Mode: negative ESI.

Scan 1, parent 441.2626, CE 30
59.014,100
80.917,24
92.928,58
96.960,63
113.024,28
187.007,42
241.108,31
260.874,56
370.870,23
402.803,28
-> By mass alone: 113.024 C5H5O3-, 59.014 C2H3O2-. Possible markers: 113.024 (hexuronic acid or hexose fragment). Formula: undetermined. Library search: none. Retention time: 47 s.

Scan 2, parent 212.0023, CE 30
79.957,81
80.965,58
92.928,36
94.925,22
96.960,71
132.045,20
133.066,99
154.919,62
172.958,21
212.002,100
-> Composition C8H6NO4S-; not identified further. Retention time: 47 s.

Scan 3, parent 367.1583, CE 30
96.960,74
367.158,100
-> [M-H]- of C19H28O5S; best candidate, uncertain: dehydroepiandrosterone sulfate, CC12CCC3C(CC=C4CC(OS(=O)(=O)O)CCC43C)C1CCC2=O. Likely class: Steroids and steroid derivatives. Retention time: 47 s.
Candidates for C19H28O5S [M-H]-, with the chance of each: dehydroepiandrosterone sulfate, CC12CCC3C(CC=C4CC(OS(=O)(=O)O)CCC43C)C1CCC2=O (0.69); CC1CC2C(CC=C3CC(OS(=O)(=O)O)CCC32C)C2CCC(=O)C12 (0.07); none of these (0.24)
Assigned peaks: m/z 96.960 HO4S-; m/z 367.158 C19H27O5S- precursor

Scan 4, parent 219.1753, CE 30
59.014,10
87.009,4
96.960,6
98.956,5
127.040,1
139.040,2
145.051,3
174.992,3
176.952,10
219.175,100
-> Best ion formula, uncertain: C15H23O-. Retention time: 47 s.

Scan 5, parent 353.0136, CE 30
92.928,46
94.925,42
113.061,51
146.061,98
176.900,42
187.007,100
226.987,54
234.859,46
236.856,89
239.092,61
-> Reads as inorganic or metal-containing ion. Retention time: 47 s.

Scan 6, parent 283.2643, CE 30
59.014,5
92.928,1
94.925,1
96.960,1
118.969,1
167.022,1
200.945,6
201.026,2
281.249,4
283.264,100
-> C18H35O2-; most likely C18H36O2 as [M-H]-. No structure assigned. Retention time: 47 s.

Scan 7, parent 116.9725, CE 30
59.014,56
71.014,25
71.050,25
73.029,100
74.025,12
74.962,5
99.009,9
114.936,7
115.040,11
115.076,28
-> Formula: undetermined. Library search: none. Retention time: 48 s.

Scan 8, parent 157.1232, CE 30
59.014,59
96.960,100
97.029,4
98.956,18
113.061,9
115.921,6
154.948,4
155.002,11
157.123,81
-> Best ion formula, uncertain: C9H17O2-. The spectrum may be mixed. Retention time: 48 s.

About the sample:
Source: Homo sapiens
Instrument: Thermo Q Exactive Orbitrap
This injection: material: blood serum; clinical group: healthy control; treatment: C; chromatography: Reversed phase; ACQUITY UPLC BEH C18 (50 x 2.1 mm, 1.7 µm); sample source: Blood serum
Study: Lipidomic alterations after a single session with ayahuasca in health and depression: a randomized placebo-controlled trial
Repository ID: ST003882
